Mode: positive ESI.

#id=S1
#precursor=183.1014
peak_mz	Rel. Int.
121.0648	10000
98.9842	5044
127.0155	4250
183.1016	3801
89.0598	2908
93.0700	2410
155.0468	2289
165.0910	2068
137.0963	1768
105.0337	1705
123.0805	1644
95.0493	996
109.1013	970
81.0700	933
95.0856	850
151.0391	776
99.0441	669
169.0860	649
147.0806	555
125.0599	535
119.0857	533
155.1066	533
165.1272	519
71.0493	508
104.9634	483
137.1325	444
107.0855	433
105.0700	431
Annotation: Ion C10H15O3+, likely [M+H]+ of C10H14O3; structure open. Retention 780 s.
Possible structures for C10H14O3 [M+H]+ (probability): 22% 2-(2-phenoxyethoxy)ethanol, OCCOCCOc1ccccc1 | 78% something else
Fragment ions: 183.1016: C10H15O3+ (precursor) | 169.0860: C9H13O3+ | 165.0910: C10H13O2+ | 155.1066: C9H15O2+ | 147.0806: C10H11O+ | 137.0963: C9H13O+ | 125.0599: C7H9O2+ | 123.0805: C8H11O+ | 121.0648: C8H9O+ | 119.0857: C9H11+ | 109.1013: C8H13+ | 107.0855: C8H11+ | 105.0700: C8H9+ | 105.0337: C7H5O+ | 99.0441: C5H7O2+ | 95.0856: C7H11+ | 95.0493: C6H7O+ | 93.0700: C7H9+ | 89.0598: C4H9O2+ | 81.0700: C6H9+ | 71.0493: C4H7O+

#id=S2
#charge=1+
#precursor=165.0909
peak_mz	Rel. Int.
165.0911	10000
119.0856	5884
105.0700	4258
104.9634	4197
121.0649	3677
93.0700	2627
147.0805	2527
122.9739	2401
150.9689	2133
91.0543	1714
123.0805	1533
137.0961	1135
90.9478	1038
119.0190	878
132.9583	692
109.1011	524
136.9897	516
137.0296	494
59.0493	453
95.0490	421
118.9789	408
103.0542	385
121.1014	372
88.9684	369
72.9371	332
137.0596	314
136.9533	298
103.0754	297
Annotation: Ion C10H13O2+, likely [M+H]+ of C10H12O2; structure open. Retention 778 s.
Fragment ions: 165.0911: C10H13O2+ (precursor) | 147.0805: C10H11O+ | 137.0961: C9H13O+ | 137.0596: C8H9O2+ | 123.0805: C8H11O+ | 121.1014: C9H13+ | 121.0649: C8H9O+ | 119.0856: C9H11+ | 109.1011: C8H13+ | 105.0700: C8H9+ | 103.0542: C8H7+ | 95.0490: C6H7O+ | 93.0700: C7H9+ | 91.0543: C7H7+ | 59.0493: C3H7O+

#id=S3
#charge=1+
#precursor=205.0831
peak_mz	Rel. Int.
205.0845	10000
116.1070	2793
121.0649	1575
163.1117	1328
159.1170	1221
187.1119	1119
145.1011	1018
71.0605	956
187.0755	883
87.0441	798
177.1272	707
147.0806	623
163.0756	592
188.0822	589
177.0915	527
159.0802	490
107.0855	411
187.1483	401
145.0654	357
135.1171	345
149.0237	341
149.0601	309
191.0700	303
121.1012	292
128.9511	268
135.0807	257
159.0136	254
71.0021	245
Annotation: Composition C10H14NaO3+; not identified further. Another ion of the same compound would help confirm this. Retention 775 s.

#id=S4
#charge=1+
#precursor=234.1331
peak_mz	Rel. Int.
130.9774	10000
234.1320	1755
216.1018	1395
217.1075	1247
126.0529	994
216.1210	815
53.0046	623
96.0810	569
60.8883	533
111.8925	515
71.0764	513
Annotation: Ion formula probably C10H20NO5+. A better scan would help confirm this. Retention 777 s.

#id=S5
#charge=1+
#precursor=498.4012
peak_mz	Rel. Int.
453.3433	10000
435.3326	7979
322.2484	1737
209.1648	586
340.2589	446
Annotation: Mass differences fit C2H7N to 453.3433. No formula scored well. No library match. Retention 781 s.

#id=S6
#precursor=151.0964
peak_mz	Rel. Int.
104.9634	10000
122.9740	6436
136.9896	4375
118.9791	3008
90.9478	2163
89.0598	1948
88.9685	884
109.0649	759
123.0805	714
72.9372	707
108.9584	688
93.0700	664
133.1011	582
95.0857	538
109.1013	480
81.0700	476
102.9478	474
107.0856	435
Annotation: Ion C6H15O4+, likely [M+H]+ of C6H14O4; structure open. Much of the strong signal is not assigned to this ion. Retention 779 s.

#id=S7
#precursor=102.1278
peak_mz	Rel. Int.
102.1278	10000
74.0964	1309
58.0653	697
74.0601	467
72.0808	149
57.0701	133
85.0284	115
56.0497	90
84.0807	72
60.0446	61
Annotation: [M+H]+ of C6H15N, probably Triethylamine, CCN(CC)CC. Retention 779 s.
Possible structures for C6H15N [M+H]+ (probability): 75% Triethylamine, CCN(CC)CC | 25% something else
Fragment ions: 102.1278: C6H16N+ (precursor) | 74.0964: C4H12N+ | 72.0808: C4H10N+ | 58.0653: C3H8N+ | 57.0701: C4H9+

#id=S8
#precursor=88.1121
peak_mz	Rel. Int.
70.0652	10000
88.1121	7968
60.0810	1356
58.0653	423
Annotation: Ion C5H14N+, likely [M+H]+ of C5H13N; structure open. Retention 772 s.

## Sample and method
MS platform: Q Exactive HF
Extract: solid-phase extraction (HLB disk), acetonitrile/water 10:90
Method: LC-HRMS Q Exactive HF, positive mode
Material: river surface water
Setting: river, Luxembourg monitoring
Dataset: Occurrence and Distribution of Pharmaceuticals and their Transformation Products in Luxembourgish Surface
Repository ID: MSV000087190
